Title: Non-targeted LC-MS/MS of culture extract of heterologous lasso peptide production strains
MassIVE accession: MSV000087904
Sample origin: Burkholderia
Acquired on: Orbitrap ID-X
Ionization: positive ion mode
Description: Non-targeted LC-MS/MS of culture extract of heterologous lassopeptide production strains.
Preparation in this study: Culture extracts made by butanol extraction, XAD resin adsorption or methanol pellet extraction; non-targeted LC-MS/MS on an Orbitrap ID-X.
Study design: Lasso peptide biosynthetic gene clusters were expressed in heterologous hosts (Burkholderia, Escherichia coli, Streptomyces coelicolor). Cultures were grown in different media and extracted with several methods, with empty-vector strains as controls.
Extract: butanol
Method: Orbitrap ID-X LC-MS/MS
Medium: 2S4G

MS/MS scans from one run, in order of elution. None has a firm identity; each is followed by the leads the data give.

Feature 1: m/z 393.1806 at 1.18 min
166.053: 999 <C5H12NO3S+>
72.081: 729 <C4H10N+>
74.024: 187 <C2H4NO2+>
75.026: 169 <C3H7S+>
265.122: 126 <C10H21N2O4S+>
149.027: 99 <C5H9O3S+>
201.123: 73 <C9H17N2O3+>
129.102: 39
183.113: 26
102.055: 23
129.066: 21
Assignment: Tentative composition C15H29N4O6S+. (p = 0.85)

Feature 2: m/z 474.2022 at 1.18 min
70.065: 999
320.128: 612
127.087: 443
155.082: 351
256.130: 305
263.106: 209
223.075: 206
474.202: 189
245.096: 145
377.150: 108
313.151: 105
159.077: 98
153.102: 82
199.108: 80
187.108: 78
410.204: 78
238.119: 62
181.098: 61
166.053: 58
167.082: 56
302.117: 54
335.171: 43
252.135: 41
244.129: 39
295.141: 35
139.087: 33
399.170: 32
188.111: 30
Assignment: Tentative formulas, best first: C19H32N5O7S+, score 0.31; C27H28N3O5+, score 0.27. Low-mass fragments fit 167.082 C8H11N2O2+, 159.077 C6H11N2O3+, 155.082 C7H11N2O2+, 153.102 C8H13N2O+, 127.087 C6H11N2O+, 70.065 C4H8N+. Often a marker: 70.065 (proline immonium); isomers are possible.

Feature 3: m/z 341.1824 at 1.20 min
70.065: 999 <C4H8N+>
187.108: 521 <C8H15N2O3+>
127.087: 282 <C6H11N2O+>
155.082: 159 <C7H11N2O2+>
244.130: 92 <C10H18N3O4+ loss of C5H7NO>
153.102: 39
Assignment: Likely CC(NC(=O)C1CCCN1C(=O)CNC(=O)C1CCCN1)C(=O)O or a close isomer (C15H24N4O5, [M+H]+). Likely class: Polypeptides. (p = 0.76).
Candidates for C15H24N4O5 [M+H]+, with the chance of each: CC(NC(=O)C1CCCN1C(=O)CNC(=O)C1CCCN1)C(=O)O, p=0.76; not listed, p=0.24

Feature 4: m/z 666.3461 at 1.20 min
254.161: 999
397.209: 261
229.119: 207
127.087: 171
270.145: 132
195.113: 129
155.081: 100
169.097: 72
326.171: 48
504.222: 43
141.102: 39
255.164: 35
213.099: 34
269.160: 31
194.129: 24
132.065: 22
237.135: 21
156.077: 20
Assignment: Low-mass fragments fit 169.097 C8H13N2O2+, 155.081 C7H11N2O2+, 127.087 C6H11N2O+.

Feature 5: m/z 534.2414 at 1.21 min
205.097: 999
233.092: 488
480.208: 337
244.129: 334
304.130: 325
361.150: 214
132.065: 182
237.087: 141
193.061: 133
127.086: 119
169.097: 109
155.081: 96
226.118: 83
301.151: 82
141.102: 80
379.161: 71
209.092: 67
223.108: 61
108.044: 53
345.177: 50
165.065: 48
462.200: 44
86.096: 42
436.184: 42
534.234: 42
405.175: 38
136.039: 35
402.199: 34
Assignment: Low-mass fragments fit 169.097 C8H13N2O2+, 155.081 C7H11N2O2+, 141.102 C7H13N2O+, 132.065 C5H10NO3+, 127.086 C6H11N2O+, 108.044 C6H6NO+.

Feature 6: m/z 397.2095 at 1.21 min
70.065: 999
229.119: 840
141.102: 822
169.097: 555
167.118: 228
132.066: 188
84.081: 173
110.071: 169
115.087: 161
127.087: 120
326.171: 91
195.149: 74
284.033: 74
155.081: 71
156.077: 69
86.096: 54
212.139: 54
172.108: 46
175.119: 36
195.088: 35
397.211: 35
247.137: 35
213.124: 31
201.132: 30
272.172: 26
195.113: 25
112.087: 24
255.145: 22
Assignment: Low-mass fragments fit 169.097 C8H13N2O2+, 167.118 C9H15N2O+, 156.077 C6H10N3O2+, 155.081 C7H11N2O2+, 141.102 C7H13N2O+, 132.066 C5H10NO3+, 127.087 C6H11N2O+, 115.087 C5H11N2O+, 110.071 C5H8N3+, 86.096 C5H12N+, 84.081 C5H10N+, 70.065 C4H8N+. Often a marker: 110.071 (histidine immonium), 84.081 (lysine or pipecolate immonium), 70.065 (proline immonium); isomers are possible.

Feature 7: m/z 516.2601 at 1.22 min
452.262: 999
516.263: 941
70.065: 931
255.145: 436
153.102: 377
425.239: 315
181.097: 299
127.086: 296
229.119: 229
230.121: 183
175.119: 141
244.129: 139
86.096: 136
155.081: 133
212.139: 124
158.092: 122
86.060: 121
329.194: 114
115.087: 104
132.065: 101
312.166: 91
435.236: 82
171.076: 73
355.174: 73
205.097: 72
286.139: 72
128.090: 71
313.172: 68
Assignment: Low-mass fragments fit 171.076 C7H11N2O3+, 158.092 C6H12N3O2+, 155.081 C7H11N2O2+, 153.102 C8H13N2O+, 132.065 C5H10NO3+, 127.086 C6H11N2O+, 115.087 C5H11N2O+, 86.096 C5H12N+, 86.060 C4H8NO+, 70.065 C4H8N+. Often a marker: 70.065 (proline immonium); isomers are possible.

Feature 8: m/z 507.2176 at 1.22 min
507.217: 999 <C20H32N6NaO8+ (precursor)>
394.171: 454 <C15H25N5NaO6+>
323.133: 260 <C12H20N4NaO5+>
348.165: 259
436.181: 192
277.127: 90
207.077: 85 <C10H11N2O3+>
379.160: 65
420.187: 65
266.112: 60
166.053: 56 <C11H6N2+•>
70.065: 47 <C4H8N+>
179.082: 42 <C9H11N2O2+>
305.123: 38
376.161: 36 <C17H22N5O5+>
129.102: 34 <C6H13N2O+>
265.123: 33
220.105: 31 <C9H15N3NaO2+>
115.086: 31 <C5H11N2O+>
207.112: 28
86.096: 27 <C5H12N+>
348.121: 26
322.148: 24
445.216: 23 <C19H30N6NaO5+ loss of CH2O3>
155.081: 21 <C7H11N2O2+>
72.081: 19 <C4H10N+>
306.144: 19 <C15H20N3O4+>
453.231: 17
Assignment: C20H32N6NaO8+; most likely C20H32N6O8 as [M+Na]+. No structure assigned. This ion alone may not settle the call. (p = 0.87)

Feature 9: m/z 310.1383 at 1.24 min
70.065: 999 <C4H8N+>
154.047: 793 <C5H9NNaO3+>
197.089: 793 <C7H14N2NaO3+>
310.137: 260 <C12H21N3NaO5+ (precursor)>
112.087: 199 <C5H10N3+>
213.123: 101 <C10H17N2O3+ loss of C2H4NNaO2>
136.076: 61 <C8H10NO+>
98.060: 46 <C5H8NO+>
116.071: 42 <C5H10NO2+>
179.118: 38
98.021: 35
126.055: 28
72.081: 25
84.081: 22
86.096: 22
Assignment: C12H21N3NaO5+; most likely C12H21N3O5 as [M+Na]+. No structure assigned. Likely class: Carboxylic acids and derivatives. This ion alone may not settle the call. (p = 0.87)

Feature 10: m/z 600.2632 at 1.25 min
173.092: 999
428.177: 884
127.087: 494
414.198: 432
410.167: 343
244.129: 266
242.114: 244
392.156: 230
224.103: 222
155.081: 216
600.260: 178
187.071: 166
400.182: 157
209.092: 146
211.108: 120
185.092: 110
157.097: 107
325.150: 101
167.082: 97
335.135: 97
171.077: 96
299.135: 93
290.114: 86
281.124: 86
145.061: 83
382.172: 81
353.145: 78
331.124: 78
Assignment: Tentative formulas, best first: C23H42N3O15+, score 0.26. Low-mass fragments fit 173.092 C7H13N2O3+, 171.077 C7H11N2O3+, 167.082 C8H11N2O2+, 157.097 C7H13N2O2+, 155.081 C7H11N2O2+, 145.061 C5H9N2O3+, 127.087 C6H11N2O+.

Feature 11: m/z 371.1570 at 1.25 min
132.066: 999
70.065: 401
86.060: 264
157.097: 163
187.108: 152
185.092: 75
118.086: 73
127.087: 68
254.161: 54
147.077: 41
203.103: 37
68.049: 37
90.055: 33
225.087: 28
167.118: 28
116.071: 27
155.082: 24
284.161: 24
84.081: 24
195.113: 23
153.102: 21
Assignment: Tentative formulas, best first: C15H23N4O7+, score 0.25. Low-mass fragments fit 157.097 C7H13N2O2+, 132.066 C5H10NO3+, 127.087 C6H11N2O+, 118.086 C5H12NO2+, 86.060 C4H8NO+, 70.065 C4H8N+. Often a marker: 70.065 (proline immonium); isomers are possible.

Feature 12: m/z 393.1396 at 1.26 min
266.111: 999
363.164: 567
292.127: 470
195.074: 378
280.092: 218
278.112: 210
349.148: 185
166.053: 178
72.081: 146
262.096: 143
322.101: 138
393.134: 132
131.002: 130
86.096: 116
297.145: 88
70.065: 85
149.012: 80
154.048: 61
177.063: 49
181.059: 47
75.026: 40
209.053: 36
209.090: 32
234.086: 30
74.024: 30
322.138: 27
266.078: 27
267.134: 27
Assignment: Low-mass fragments fit 86.096 C5H12N+, 72.081 C4H10N+, 70.065 C4H8N+.

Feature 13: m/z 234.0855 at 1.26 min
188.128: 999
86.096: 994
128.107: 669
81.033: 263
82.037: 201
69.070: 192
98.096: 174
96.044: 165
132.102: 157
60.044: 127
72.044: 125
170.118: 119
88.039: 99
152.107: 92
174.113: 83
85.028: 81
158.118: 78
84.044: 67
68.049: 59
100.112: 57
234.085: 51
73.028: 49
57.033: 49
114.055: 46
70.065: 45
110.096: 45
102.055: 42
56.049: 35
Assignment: Tentative composition C9H13N3NaO3+. This ion alone may not settle the call.

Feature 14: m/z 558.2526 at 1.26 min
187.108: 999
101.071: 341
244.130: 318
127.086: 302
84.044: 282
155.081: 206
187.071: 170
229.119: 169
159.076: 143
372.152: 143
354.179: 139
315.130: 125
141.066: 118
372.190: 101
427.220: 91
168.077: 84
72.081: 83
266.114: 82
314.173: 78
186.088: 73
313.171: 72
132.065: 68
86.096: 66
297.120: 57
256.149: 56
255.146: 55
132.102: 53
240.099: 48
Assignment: Low-mass fragments fit 168.077 C7H10N3O2+, 159.076 C6H11N2O3+, 155.081 C7H11N2O2+, 141.066 C6H9N2O2+, 132.102 C6H14NO2+, 132.065 C5H10NO3+, 127.086 C6H11N2O+, 101.071 C4H9N2O+, 86.096 C5H12N+, 84.044 C4H6NO+, 72.081 C4H10N+. Often a marker: 84.044 (glutamate or glutamine fragment); isomers are possible.

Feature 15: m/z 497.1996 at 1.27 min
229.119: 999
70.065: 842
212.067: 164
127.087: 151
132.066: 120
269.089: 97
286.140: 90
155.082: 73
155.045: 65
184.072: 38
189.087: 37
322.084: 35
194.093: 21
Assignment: Tentative formulas, best first: C20H29N6O9+, score 0.21. Low-mass fragments fit 155.082 C7H11N2O2+, 155.045 C6H7N2O3+, 132.066 C5H10NO3+, 127.087 C6H11N2O+, 70.065 C4H8N+. Often a marker: 70.065 (proline immonium); isomers are possible.

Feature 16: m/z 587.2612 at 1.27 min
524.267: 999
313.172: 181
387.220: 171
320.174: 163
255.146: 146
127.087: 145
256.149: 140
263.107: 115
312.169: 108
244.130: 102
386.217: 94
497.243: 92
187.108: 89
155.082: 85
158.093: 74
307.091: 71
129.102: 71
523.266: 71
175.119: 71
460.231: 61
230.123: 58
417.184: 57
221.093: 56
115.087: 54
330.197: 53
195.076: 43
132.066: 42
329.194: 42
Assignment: Low-mass fragments fit 158.093 C6H12N3O2+, 155.082 C7H11N2O2+, 129.102 C6H13N2O+, 127.087 C6H11N2O+, 115.087 C5H11N2O+.

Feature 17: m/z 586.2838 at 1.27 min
229.119: 999 <C10H17N2O4+>
458.225: 715 <C19H32N5O8+>
400.191: 669
230.122: 626
171.077: 357 <C7H11N2O3+>
127.087: 314 <C6H11N2O+>
399.188: 299 <C17H27N4O7+>
242.114: 212 <C10H16N3O4+>
361.172: 211 <C14H25N4O7+>
155.082: 205 <C7H11N2O2+>
467.225: 194 <C20H31N6O7+>
86.060: 190 <C4H8NO+>
339.167: 152 <C15H23N4O5+>
268.130: 147 <C12H18N3O4+>
132.066: 143 <C5H10NO3+>
270.146: 109
172.080: 92
226.119: 87 <C10H16N3O3+>
286.141: 85
143.082: 73 <C6H11N2O2+>
396.188: 71
311.172: 66 <C14H23N4O4+>
287.143: 65
143.118: 63 <C7H15N2O+>
183.076: 61 <C8H11N2O3+>
357.176: 49
254.035: 49
285.156: 44 <C12H21N4O4+>
Assignment: Tentative composition C24H40N7O10+. This scan alone may not settle the call. (p = 0.75)

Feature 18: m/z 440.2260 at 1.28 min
70.065: 999 <C4H8N+>
440.224: 280 <C18H30N7O6+ (precursor)>
127.087: 253 <C6H11N2O+>
229.119: 236 <C10H17N2O4+>
255.145: 215 <C11H19N4O3+>
155.082: 113 <C7H11N2O2+>
158.093: 98 <C6H12N3O2+>
175.119: 92 <C6H15N4O2+>
140.082: 74 <C6H10N3O+>
115.087: 71 <C5H11N2O+>
212.140: 57 <C10H18N3O2+>
194.093: 50 <C9H12N3O2+>
286.140: 49 <C12H20N3O5+>
116.071: 47 <C5H10NO2+>
132.066: 37
112.087: 33
237.135: 32
309.156: 32
213.124: 28
212.103: 26
113.071: 22
Assignment: C18H30N7O6+; most likely C18H29N7O6 as [M+H]+. No structure assigned. Likely class: Polypeptides. (p = 0.89).
Candidates for C18H29N7O6 [M+H]+, with the chance of each: N=C(N)NCCCC(NC(=O)C1CCCN1C(=O)CNC(=O)C1CCC(=O)N1)C(=O)O (in silico), p=0.16; not listed, p=0.84

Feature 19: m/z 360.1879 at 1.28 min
70.065: 999 <C4H8N+>
328.162: 502 <C13H22N5O5+ loss of CH4O>
126.055: 364 <C6H8NO2+>
112.087: 168 <C5H10N3+>
158.092: 157 <C6H12N3O2+>
98.060: 110 <C5H8NO+>
222.124: 77 <C11H16N3O2+>
175.119: 66 <C6H15N4O2+>
95.060: 59 <C5H7N2+>
265.130: 55 <C12H17N4O3+ loss of C2H9NO3>
114.103: 53 <C5H12N3+>
223.108: 41 <C11H15N2O3+>
116.071: 41 <C5H10NO2+>
72.081: 41 <C4H10N+>
293.125: 37
154.050: 36
171.077: 34
125.071: 29
269.114: 28
86.060: 27
129.102: 26
270.157: 25
153.066: 24
127.087: 24
130.098: 23
129.971: 21
115.086: 21
311.135: 21
Assignment: C14H26N5O6+; most likely C14H25N5O6 as [M+H]+. No structure assigned. (p = 0.78)
